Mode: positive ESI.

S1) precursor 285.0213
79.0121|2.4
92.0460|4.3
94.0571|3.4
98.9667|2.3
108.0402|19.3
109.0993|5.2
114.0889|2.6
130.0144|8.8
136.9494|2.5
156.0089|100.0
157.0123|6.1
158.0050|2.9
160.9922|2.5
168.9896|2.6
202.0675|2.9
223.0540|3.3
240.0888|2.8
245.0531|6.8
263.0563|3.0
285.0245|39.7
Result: [M+H]+ of C10H9ClN4O2S; a weak lead is Sulfaclozine, Nc1ccc(S(=O)(=O)Nc2cncc(Cl)n2)cc1 or something close to it. Likely class: Benzene and substituted derivatives. This scan alone may not settle the call. RT 134 s.
Chance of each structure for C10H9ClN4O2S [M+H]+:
Sulfachloropyridazine, Nc1ccc(S(=O)(=O)Nc2ccc(Cl)nn2)cc1: 0.30
Sulfaclozine, Nc1ccc(S(=O)(=O)Nc2cncc(Cl)n2)cc1: 0.24
something else: 0.46

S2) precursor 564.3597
89.0545|8.1
93.0624|5.9
145.0228|13.3
149.0944|5.4 C10H13O+
167.0653|6.3
177.0522|100.0 C10H9O3+
177.1092|18.0
178.0570|19.4
179.0677|6.7
189.1276|5.4 C13H17O+
191.1046|5.4 C12H15O2+
209.0641|7.4 C7H13O7+
217.0918|5.6
249.0770|6.5
280.1356|5.8 C11H22NO7+
301.0391|7.9
313.0780|11.2
351.1049|5.8
367.0945|5.8
409.0780|6.3
415.1027|7.6
433.1103|13.3
433.1471|5.9
445.1448|6.3
547.3330|16.7 C24H51O13+ (loss of NH3)
548.3357|11.9
561.3244|10.4
564.3577|53.8 C24H54NO13+ precursor
Result: Likely dodecaethylene glycol, OCCOCCOCCOCCOCCOCCOCCOCCOCCOCCOCCOCCO (C24H50O13, [M+NH4]+). This scan alone may not settle the call. RT 145 s.
Chance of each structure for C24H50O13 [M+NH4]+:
dodecaethylene glycol, OCCOCCOCCOCCOCCOCCOCCOCCOCCOCCOCCOCCO: 0.78
something else: 0.22

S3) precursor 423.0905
85.0267|0.7
97.0289|0.8 C5H5O2+
109.0222|0.6
139.1084|0.7
143.0837|0.7
153.0555|0.7 C8H9O3+
175.0339|1.2
175.0947|0.7 C8H15O4+
177.0572|0.7
201.0016|1.2
203.0303|0.7 C9H8NaO4+
213.0371|1.6
216.0380|0.7
219.0226|0.7
227.0535|1.2
229.0320|1.2
237.0253|0.8 C7H9O9+ (loss of C10H11NaO2)
252.9799|0.7
261.1596|0.7
271.0433|2.2
337.0903|2.4
348.0583|0.7
378.0609|0.7
379.1022|13.6 C16H20NaO9+ (loss of CO2)
380.0954|1.4
414.0792|0.7
421.2054|0.7
423.0898|100.0 C17H20NaO11+ precursor
Result: Best ion formula, uncertain: C17H20NaO11+. This scan alone may not settle the call. RT 147 s.

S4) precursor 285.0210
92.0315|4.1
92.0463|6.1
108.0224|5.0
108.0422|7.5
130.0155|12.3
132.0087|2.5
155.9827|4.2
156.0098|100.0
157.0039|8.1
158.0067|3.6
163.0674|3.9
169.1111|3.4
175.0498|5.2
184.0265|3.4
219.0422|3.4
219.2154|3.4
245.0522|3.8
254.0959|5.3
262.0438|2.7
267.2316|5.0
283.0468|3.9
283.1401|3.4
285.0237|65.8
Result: Candidate ion formulas, none certain: C10H10ClN4O2S+ (65% of fragment height). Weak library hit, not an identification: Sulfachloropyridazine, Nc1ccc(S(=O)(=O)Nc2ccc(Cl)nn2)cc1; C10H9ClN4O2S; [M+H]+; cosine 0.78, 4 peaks. RT 136 s.

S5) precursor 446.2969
89.0588|13.5 C4H9O2+
103.0702|51.1
131.0462|22.7
133.0843|23.0 C6H13O3+
147.1018|14.9 C7H15O3+
149.0993|10.8
150.0920|13.2 C9H12NO+
159.0753|8.6
164.0642|8.6
177.0536|14.3 C10H9O3+
177.1044|11.1
183.1016|14.9 C10H15O3+
197.0860|9.7
223.1466|7.6 C17H19+
237.0702|9.5
264.1353|9.7
269.1743|8.4
298.0381|8.9
309.0468|8.6
311.1543|12.7
312.1606|12.4
355.1371|10.8
357.1538|8.6
364.1529|8.1
415.1853|8.1
426.2414|7.8
429.2705|100.0 C19H41O10+ (loss of NH3)
446.2970|70.3 C19H44NO10+ precursor
Result: Tentatively nonaethylene glycol monomethyl ether, COCCOCCOCCOCCOCCOCCOCCOCCOCCO (C19H40O10, [M+NH4]+). RT 138 s.
Chance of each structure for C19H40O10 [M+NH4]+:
nonaethylene glycol monomethyl ether, COCCOCCOCCOCCOCCOCCOCCOCCOCCO: 0.70
something else: 0.30

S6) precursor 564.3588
87.0386|2.8
89.0532|7.6
131.0631|2.7
133.0836|16.6
136.1094|2.3
145.0267|15.1 C9H5O2+
149.0556|3.8
149.0779|2.4
177.0529|100.0 C10H9O3+
177.1069|3.2
178.0540|7.3
178.1122|4.0
207.0642|7.8 C11H11O4+
283.0579|4.3
313.0724|10.4
314.0690|2.6
379.0807|4.1
397.2477|2.5
415.0986|6.0
433.1135|19.8
459.2768|3.1
547.3324|48.8 C24H51O13+ (loss of NH3)
547.6939|2.3
548.3362|9.5
549.3339|5.3
561.3157|2.8
562.2030|4.0
564.3578|45.1 C24H54NO13+ precursor
Result: Tentatively dodecaethylene glycol, OCCOCCOCCOCCOCCOCCOCCOCCOCCOCCOCCOCCO (C24H50O13, [M+NH4]+). RT 143 s.
Chance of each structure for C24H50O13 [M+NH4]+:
dodecaethylene glycol, OCCOCCOCCOCCOCCOCCOCCOCCOCCOCCOCCOCCO: 0.69
something else: 0.31

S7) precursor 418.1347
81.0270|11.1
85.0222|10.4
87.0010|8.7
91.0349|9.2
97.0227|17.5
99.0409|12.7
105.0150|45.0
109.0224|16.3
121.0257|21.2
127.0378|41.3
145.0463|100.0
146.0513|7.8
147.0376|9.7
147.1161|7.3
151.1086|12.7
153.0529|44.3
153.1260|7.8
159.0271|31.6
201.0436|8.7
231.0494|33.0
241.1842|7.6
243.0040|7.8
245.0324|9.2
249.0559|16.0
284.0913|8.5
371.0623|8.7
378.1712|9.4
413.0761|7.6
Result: Best ion formula, uncertain: C17H24NO11+. This scan alone may not settle the call. Some main peaks are unassigned, so the spectrum may be mixed. RT 146 s.

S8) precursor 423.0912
109.0273|1.8 C6H5O2+
110.1024|2.2
117.0577|2.4
127.0303|3.2
149.0907|4.0
160.0293|1.9
163.0617|2.1
176.0738|3.4
177.0531|3.3
187.0514|1.9
226.0419|1.8
244.0015|2.0
252.0656|2.1
253.1901|2.3
271.0236|1.8
271.0523|3.7
276.0478|2.0
287.0494|2.2 C13H12NaO6+ (loss of C4H8O5)
295.1494|2.3
315.0932|2.3
323.1191|1.9
337.0855|11.3 C14H18NaO8+ (loss of C3H2O3)
375.6908|2.6
379.0997|21.8 C16H20NaO9+ (loss of CO2)
380.0999|2.6
380.9812|1.8
383.1572|2.5
423.0902|100.0 C17H20NaO11+ precursor
Result: Best ion formula, uncertain: C17H20NaO11+. This scan alone may not settle the call. RT 145 s.

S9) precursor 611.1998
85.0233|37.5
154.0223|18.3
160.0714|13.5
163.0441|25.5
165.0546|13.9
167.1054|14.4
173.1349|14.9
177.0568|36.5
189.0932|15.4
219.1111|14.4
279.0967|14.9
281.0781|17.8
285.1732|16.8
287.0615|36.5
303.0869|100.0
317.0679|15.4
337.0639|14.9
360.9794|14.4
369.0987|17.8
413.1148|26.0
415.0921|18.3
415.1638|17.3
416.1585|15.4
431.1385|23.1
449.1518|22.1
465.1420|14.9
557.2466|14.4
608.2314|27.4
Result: The ion is C28H35O15+. This scan alone may not settle the call. RT 132 s.

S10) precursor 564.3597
89.0473|5.5
117.0289|3.9
133.0850|20.4 C6H13O3+
145.0244|22.1
146.0318|7.0
149.0587|7.7 C9H9O2+
177.0527|85.7 C10H9O3+
177.1140|10.1
178.0564|24.1
178.1153|4.1
207.0663|6.4
221.1350|6.4
265.1633|7.2 C12H25O6+
283.0588|4.7
313.0752|10.8
319.1308|4.8
321.1419|3.5
325.0528|3.5
433.1127|15.3
433.1975|3.3
485.2975|3.9 C22H45O11+ (loss of C2H9NO2)
547.3307|78.2 C24H51O13+ (loss of NH3)
548.3362|23.5
549.3457|4.1
554.2123|3.5
561.2983|4.0
562.2801|4.0
564.3611|100.0 C24H54NO13+ precursor
Result: Tentatively dodecaethylene glycol, OCCOCCOCCOCCOCCOCCOCCOCCOCCOCCOCCOCCO (C24H50O13, [M+NH4]+). Likely class: Organooxygen compounds. RT 144 s.
Chance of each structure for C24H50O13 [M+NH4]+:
dodecaethylene glycol, OCCOCCOCCOCCOCCOCCOCCOCCOCCOCCOCCOCCO: 0.69
something else: 0.31

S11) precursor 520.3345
89.0547|23.7
91.0749|2.4
93.0164|2.4
119.0458|2.4
133.0828|24.7
134.0857|3.2
147.1059|2.8
175.0951|4.6 C8H15O4+
177.1101|18.4 C8H17O4+ from *CCOCCOCCOCCO
207.0626|7.3 C11H11O4+
208.0674|3.2
221.1393|3.9
265.1661|7.6
313.0731|2.4
327.2090|3.8
328.2082|3.5
329.1141|2.4
332.0966|2.4
354.2249|3.5
355.2217|2.4
369.1528|2.4
371.2343|2.6
459.2857|5.3
503.2361|3.0
503.3074|100.0 C22H47O12+ (loss of NH3)
504.3063|19.9
505.3106|6.6
520.3334|76.3 C22H50NO12+ precursor
Result: Likely undecaethylene glycol, OCCOCCOCCOCCOCCOCCOCCOCCOCCOCCOCCO (C22H46O12, [M+NH4]+). This scan alone may not settle the call. RT 135 s.
Chance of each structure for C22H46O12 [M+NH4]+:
undecaethylene glycol, OCCOCCOCCOCCOCCOCCOCCOCCOCCOCCOCCO: 0.83
something else: 0.17

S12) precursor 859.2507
85.0239|9.4
127.0347|9.8
145.0443|6.7
153.0173|11.4 C7H5O4+
159.0277|5.1 C6H7O5+
177.0555|9.5 C10H9O3+
195.0279|12.9 C9H7O5+
231.0483|7.8 C9H11O7+
263.0520|4.1 C13H11O6+
301.0730|8.8 C9H17O11+
303.0876|100.0 C16H15O6+
304.0926|18.3
305.0894|7.1
323.0840|4.5
327.0913|4.7 C11H19O11+
345.0975|17.7 C18H17O7+
369.0782|4.5 C16H17O10+
431.1300|5.3
431.1507|5.5
432.1468|4.5
447.1376|5.7 C33H19O2+
457.1679|5.2 C21H29O11+
465.1473|8.7
473.1387|4.2 C24H25O10+
533.1318|6.8
551.1454|20.6 C18H31O19+
552.1372|5.7
711.1882|4.8
Result: Likely formula C37H46O23 ([M+H]+, ion C37H47O23+). Likely class: Flavonoids. RT 145 s.

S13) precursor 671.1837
145.0445|4.1
301.0327|2.2
332.0530|15.0
333.0533|3.0
347.0765|100.0 C17H15O8+
348.0807|19.0
349.0796|4.8
509.1302|5.1
Result: Likely formula C29H34O18 ([M+H]+, ion C29H35O18+). RT 134 s.
Chance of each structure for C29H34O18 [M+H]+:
COc1cc(-c2oc3cc(O)c(OC)c(O)c3c(=O)c2OC2OC(COC3OC(CO)C(O)C(O)C3O)C(O)C(O)C2O)ccc1O: 0.08
Limocitrin 3-O-sophoroside, COc1cc(-c2oc3c(OC)c(O)cc(O)c3c(=O)c2OC2OC(CO)C(O)C(O)C2OC2OC(CO)C(O)C(O)C2O)ccc1O: 0.03
COc1cc(-c2oc3c(OC)c(O)cc(O)c3c(=O)c2OC2OC(COC3OC(CO)C(O)C(O)C3O)C(O)C(O)C2O)ccc1O (in silico): 0.03
something else: 0.86

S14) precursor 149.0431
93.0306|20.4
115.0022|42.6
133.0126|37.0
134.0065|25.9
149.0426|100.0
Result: The ion is C4H6N4NaO+. This scan alone may not settle the call. RT 145 s.

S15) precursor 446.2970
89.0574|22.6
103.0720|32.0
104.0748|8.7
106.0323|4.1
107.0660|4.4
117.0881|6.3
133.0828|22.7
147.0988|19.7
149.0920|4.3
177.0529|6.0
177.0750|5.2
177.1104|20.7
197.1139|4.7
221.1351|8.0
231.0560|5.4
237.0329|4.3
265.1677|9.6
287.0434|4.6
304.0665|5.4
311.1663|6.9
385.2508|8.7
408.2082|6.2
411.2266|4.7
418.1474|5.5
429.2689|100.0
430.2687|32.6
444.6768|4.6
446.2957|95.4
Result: Best ion formula, uncertain: C19H44NO10+. This scan alone may not settle the call. RT 142 s.

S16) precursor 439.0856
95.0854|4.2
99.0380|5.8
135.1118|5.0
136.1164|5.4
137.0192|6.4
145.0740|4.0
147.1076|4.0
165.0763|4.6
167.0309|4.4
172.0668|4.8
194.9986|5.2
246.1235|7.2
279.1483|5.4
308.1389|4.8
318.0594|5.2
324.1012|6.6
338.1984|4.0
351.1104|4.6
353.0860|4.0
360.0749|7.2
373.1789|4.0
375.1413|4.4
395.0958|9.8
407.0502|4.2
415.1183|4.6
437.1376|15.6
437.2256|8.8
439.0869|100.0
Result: The ion is C17H20NaO12+. Another ion of the same compound would help confirm this. RT 142 s.

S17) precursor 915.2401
103.0363|4.6
109.0385|3.3
127.0360|25.1
145.0462|17.9
229.0489|3.2
229.9194|2.7
245.9351|2.7
246.9178|2.7
247.9330|8.1
248.9101|2.9
258.9537|2.5
271.0810|11.2 C12H15O7+
289.0914|14.7 C12H17O8+
290.0947|3.4
291.0977|3.3
301.0654|2.8
303.0502|100.0 C15H11O7+
304.0581|8.1
305.0483|3.8
307.1020|11.2 C12H19O9+
321.9255|2.6
344.0129|2.9
451.1428|2.7
565.9614|6.4
633.1470|2.8
753.1927|13.7
754.1907|7.7
789.9905|3.7
Result: Likely formula C39H46O25 ([M+H]+, ion C39H47O25+). RT 146 s.

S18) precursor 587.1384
163.0673|3.9
177.0603|3.3
283.0566|4.4
310.0418|3.2
313.0660|6.9
324.1233|3.5
335.0518|4.9
345.0410|4.7
365.0596|4.3 C18H14NaO7+
387.0451|11.0
405.0519|7.5
417.0402|4.4
433.1208|11.3 C23H22NaO7+ (loss of C3H6O7)
437.0800|11.7 C21H18NaO9+ (loss of C5H10O5)
438.0865|6.6
455.0930|20.3 C21H20NaO10+ (loss of C5H8O4)
456.0998|3.5
467.0948|3.2
490.0878|6.2
509.1029|5.0
509.6119|4.6
518.1188|7.7
524.1048|3.4
565.1509|3.2
584.1284|17.5
584.6307|6.0
585.1617|3.9
587.1376|100.0 C26H28NaO14+ precursor
Result: Best ion formula, uncertain: C26H28NaO14+. RT 134 s.

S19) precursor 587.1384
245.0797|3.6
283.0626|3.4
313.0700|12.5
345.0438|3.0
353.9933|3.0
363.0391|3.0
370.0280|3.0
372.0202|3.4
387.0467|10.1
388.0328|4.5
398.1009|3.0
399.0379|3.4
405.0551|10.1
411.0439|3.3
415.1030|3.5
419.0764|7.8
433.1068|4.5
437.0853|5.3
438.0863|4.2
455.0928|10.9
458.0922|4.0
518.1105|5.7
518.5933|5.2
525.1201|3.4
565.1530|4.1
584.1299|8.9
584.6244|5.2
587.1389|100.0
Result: Best ion formula, uncertain: C26H28NaO14+. This scan alone may not settle the call. RT 135 s.

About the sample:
Sample origin: Citrus sinensis
Instrument: maXis 4G
Study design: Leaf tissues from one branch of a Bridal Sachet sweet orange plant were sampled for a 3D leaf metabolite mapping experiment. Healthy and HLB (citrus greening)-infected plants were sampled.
Extract: ethanol (100%)
Material: leaf
Project: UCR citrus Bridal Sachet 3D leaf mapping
